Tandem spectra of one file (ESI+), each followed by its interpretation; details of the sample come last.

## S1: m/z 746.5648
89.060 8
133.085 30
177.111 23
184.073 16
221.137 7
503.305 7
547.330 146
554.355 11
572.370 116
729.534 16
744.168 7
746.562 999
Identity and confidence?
Mass differences fit NH3 to 729.534. Tentative composition C37H80NO13+. A better scan would help confirm this. Confidence 0.70. Observed at 1.8 min.
Chance of each structure for C37H76O13 [M+NH4]+: CCCCCCCCCCCCCOCCOCCOCCOCCOCCOCCOCCOCCOCCOCCOCCOCCO: 0.11 | CC(C)CCCCCCCCCCOCCOCCOCCOCCOCCOCCOCCOCCOCCOCCOCCOCCO: 0.03 | none of these: 0.86

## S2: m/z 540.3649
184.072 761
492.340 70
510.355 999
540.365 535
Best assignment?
Mass differences fit CH2O to 510.355. Assigned ions: 510.355 C25H53NO7P+, 184.072 C5H15NO4P+. Tentatively the lipid LPC 18:0;O (C26H54NO8P, [M+H]+). Confidence 0.85. Observed at 1.8 min.

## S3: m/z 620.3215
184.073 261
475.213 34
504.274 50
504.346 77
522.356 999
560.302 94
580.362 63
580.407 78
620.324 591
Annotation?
Ranked ion formulas (unconfirmed): C31H51KNO9+ 0.12. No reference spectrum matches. Observed at 1.9 min.

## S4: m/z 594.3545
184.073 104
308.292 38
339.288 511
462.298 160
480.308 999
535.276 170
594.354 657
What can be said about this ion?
Tentatively the lipid LPC 22:4 (C30H54NO7P, [M+Na]+). This ion alone may not settle the call. Confidence 0.51. Observed at 1.9 min.

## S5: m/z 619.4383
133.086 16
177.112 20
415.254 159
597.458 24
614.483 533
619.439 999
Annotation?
Tentative composition C31H64NaO10+. This ion alone may not settle the call. Observed at 1.9 min.

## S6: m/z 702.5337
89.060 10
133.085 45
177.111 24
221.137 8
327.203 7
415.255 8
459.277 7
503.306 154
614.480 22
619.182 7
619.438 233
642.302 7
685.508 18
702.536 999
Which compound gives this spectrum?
Peaks explained: 685.508 C35H73O12+, 503.306 C22H47O12+, 177.111 C8H17O4+, 133.085 C6H13O3+, 89.060 C4H9O2+. Tentative composition C35H76NO12+. Observed at 1.9 min.

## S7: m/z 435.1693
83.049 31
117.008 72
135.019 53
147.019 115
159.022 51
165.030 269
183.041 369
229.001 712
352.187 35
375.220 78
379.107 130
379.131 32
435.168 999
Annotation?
Mass differences fit C4H8 to 379.107. Main product ions: 379.107 C15H25O7P2+, 229.001 C5H11O6P2+, 165.030 C5H10O4P+. Tentative composition C19H33O7P2+. May be an in-source fragment. Confidence 0.81. Observed at 2.0 min.

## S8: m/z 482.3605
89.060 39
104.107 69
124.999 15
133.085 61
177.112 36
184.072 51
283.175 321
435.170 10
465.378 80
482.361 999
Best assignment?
Tentative composition C24H53NO6P+. Observed at 2.0 min.

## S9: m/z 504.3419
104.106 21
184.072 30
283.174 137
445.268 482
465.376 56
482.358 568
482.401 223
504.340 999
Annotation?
Mass differences fit C3H9N to 445.268. Tentative composition C24H52NNaO6P+. Observed at 2.0 min.

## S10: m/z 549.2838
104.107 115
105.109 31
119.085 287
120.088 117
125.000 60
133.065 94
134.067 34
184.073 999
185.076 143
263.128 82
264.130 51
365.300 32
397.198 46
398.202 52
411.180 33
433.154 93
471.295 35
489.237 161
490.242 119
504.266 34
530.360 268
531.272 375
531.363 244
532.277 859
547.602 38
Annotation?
Mass differences fit H2O to 531.272. Small ions: 104.107 C5H14NO+. Ranked ion formulas (unconfirmed): C28H41N2O9+ 0.23. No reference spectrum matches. Observed at 2.0 min.

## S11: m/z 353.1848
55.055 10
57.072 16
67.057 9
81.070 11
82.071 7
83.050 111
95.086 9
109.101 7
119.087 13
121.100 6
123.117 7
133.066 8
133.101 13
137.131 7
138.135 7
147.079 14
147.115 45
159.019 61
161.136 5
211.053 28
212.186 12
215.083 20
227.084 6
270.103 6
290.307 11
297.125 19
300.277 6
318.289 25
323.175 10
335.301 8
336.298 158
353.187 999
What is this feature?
Small ions: 133.101 C10H13+, 95.086 C7H11+, 81.070 C6H9+, 55.055 C4H7+. No confident formula. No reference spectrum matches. Observed at 2.1 min.

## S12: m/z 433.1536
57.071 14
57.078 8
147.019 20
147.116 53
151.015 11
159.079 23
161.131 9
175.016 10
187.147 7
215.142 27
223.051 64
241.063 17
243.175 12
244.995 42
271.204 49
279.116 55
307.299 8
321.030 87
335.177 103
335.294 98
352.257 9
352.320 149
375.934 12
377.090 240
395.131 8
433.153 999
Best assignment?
Mass differences fit C4H8 to 377.090, H3PO4 to 335.177. No confident formula. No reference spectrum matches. Observed at 2.1 min.

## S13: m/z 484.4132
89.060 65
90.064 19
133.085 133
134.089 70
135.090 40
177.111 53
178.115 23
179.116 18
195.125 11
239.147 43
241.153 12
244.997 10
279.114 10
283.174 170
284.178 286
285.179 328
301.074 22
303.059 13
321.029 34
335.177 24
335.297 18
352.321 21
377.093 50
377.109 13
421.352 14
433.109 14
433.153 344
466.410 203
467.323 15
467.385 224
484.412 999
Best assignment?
Mass differences fit NH3 to 467.385. Tentative composition C25H56NO7+. The selected precursor is its M+2 isotope peak. Observed at 2.1 min.

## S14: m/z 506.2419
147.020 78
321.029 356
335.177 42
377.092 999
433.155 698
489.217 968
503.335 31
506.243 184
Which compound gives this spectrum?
Mass differences fit NH3 to 489.217. Assigned ions: 489.217 C23H39O7P2+, 377.092 C15H23O7P2+. C23H42NO7P2+; most likely C23H38O7P2 as [M+NH4]+. No structure assigned. Confidence 0.81. Observed at 2.1 min.
Chance of each structure for C23H38O7P2 [M+NH4]+: CC(C)(C)c1cc(C(C)(C)C)c(OP2OCC3(CO2)COP(=O)(O)OC3)c(C(C)(C)C)c1 (in silico): 0.18 | none of these: 0.82

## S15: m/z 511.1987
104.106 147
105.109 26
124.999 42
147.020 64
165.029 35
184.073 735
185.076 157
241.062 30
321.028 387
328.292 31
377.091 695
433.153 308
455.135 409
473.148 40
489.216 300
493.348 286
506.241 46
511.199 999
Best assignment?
Mass differences fit C4H8 to 455.135, C6H6 to 433.153. Small ions: 104.106 C5H14NO+. No confident formula. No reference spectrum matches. Observed at 2.1 min.

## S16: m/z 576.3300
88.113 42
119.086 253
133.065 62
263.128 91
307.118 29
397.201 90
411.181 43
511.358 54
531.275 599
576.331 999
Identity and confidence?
Mass differences fit C2H7N to 531.275. Small ions: 119.086 C9H11+, 88.113 C5H14N+. Ranked ion formulas (unconfirmed): C28H51NO9P+ 0.37. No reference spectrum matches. Observed at 2.1 min.

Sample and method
This injection: run type: pooled QC
Data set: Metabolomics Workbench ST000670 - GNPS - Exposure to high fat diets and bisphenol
